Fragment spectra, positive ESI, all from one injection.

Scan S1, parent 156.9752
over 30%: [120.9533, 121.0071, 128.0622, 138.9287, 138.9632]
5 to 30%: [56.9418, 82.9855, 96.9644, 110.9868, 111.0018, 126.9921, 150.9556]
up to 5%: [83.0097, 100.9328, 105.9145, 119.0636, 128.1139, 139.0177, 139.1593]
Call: Reads as inorganic or metal-containing ion. This scan alone may not settle the call. Estimated probability 0.69. tR 22.5 min.

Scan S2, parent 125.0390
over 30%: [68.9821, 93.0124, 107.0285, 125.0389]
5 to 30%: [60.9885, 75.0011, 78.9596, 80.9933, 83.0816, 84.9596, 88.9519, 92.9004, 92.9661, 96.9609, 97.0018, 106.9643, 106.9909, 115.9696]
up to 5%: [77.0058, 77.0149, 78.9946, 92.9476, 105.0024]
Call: Reads as aluminium adduct ion (AlC2H10O4+). Estimated probability 0.56. tR 22.5 min.

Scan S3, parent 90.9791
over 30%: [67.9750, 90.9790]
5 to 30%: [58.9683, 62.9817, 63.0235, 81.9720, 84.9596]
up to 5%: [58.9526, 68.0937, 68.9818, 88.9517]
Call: Reads as inorganic or metal-containing ion. Estimated probability 0.80. tR 22.6 min.

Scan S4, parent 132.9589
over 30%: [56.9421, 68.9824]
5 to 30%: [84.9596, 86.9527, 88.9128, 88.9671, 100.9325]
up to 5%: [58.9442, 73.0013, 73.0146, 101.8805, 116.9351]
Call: Reads as inorganic or metal-containing ion. Estimated probability 0.80. tR 22.6 min.

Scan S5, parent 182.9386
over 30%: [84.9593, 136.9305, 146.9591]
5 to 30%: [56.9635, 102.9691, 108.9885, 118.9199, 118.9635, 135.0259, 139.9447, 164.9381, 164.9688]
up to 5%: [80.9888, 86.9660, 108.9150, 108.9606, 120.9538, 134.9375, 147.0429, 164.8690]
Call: Reads as inorganic or metal-containing ion. Estimated probability 0.80. tR 22.6 min.

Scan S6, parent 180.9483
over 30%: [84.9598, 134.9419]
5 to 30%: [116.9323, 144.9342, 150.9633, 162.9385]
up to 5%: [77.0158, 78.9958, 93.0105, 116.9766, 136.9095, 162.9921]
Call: Reads as inorganic or metal-containing ion. Estimated probability 0.80. tR 22.6 min.

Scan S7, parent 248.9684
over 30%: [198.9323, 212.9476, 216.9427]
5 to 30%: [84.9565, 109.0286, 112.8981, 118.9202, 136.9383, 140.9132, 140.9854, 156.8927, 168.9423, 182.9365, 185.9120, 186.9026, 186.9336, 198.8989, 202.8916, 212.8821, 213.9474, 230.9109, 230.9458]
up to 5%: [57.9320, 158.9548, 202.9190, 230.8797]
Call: Reads as inorganic or metal-containing ion. This scan alone may not settle the call. Estimated probability 0.78. tR 22.6 min.

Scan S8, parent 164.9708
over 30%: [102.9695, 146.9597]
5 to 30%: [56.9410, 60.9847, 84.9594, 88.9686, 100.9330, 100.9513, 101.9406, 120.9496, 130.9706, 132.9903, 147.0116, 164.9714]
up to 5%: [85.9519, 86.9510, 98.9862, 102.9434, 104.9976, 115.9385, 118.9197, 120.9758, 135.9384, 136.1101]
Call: Reads as inorganic or metal-containing ion. Estimated probability 0.80. tR 22.6 min.

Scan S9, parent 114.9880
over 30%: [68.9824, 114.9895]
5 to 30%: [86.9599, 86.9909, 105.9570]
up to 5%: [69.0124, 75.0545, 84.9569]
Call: Reads as inorganic or metal-containing ion. This scan alone may not settle the call. Estimated probability 0.69. tR 22.7 min.

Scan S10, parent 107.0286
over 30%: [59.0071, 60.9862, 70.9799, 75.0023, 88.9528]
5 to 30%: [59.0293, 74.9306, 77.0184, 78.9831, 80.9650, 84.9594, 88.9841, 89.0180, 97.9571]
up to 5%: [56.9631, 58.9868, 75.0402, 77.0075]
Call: Precursor loses H2O to 89.0180, CH2O to 77.0184, CH4O to 75.0023, C2H6O to 60.9862. tR 22.7 min.

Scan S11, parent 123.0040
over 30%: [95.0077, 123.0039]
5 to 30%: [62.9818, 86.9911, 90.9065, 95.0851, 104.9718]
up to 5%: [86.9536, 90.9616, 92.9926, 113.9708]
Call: Reads as inorganic or metal-containing ion. This scan alone may not settle the call. Estimated probability 0.64. tR 22.8 min.

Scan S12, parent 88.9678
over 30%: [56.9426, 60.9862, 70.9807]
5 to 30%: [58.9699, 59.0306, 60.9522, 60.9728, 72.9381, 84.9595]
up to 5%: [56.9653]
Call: Reads as inorganic or metal-containing ion. Estimated probability 0.80. tR 22.8 min.

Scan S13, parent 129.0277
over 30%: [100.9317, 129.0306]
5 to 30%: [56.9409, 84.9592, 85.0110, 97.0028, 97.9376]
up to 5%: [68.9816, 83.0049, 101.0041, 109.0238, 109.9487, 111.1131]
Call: Reads as inorganic or metal-containing ion. Estimated probability 0.80. tR 22.8 min.

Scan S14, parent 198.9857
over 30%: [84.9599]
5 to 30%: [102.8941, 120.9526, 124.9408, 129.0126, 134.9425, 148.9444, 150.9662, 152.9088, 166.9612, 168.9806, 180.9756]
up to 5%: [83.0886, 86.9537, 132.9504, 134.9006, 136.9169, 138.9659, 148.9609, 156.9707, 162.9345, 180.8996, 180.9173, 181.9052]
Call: Reads as inorganic or metal-containing ion. Estimated probability 0.80. tR 22.8 min.

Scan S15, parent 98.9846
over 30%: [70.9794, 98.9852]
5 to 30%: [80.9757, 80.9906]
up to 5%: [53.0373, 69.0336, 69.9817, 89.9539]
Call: Reads as inorganic or metal-containing ion. Estimated probability 0.80. tR 22.9 min.

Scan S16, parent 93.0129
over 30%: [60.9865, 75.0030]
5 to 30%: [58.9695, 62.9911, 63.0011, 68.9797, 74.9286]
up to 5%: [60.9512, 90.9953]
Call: Precursor loses H2O to 75.0030, CH4O to 60.9865. tR 22.9 min.

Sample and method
Species: Mus musculus
MS platform: 6545 Q-TOF LC/MS
Preparation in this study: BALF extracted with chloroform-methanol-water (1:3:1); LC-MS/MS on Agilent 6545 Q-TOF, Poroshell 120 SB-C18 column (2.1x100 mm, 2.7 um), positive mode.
Material: bronchoalveolar lavage fluid
Health: healthy
Treatment: untreated
Extract: chloroform-methanol-water (1:3:1)
Latitude and longitude as deposited: 40.00 N, 83.02 W
Study: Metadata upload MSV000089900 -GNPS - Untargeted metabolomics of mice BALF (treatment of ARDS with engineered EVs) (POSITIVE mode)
Keywords: BALF, Mouse, ARDS, Extracellular vesicles
